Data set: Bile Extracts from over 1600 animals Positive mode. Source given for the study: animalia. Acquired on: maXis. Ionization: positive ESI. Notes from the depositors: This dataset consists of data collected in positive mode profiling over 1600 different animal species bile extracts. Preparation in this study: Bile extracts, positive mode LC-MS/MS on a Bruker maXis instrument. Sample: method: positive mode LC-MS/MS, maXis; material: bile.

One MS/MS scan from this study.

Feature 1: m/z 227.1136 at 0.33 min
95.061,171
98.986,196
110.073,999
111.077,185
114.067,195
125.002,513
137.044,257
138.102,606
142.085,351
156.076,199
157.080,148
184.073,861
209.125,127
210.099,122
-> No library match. Tentative formulas, best first: C9H15N4O3+ (57% of fragment height). Fragments with one fitting formula: 95.061 C5H7N2+.
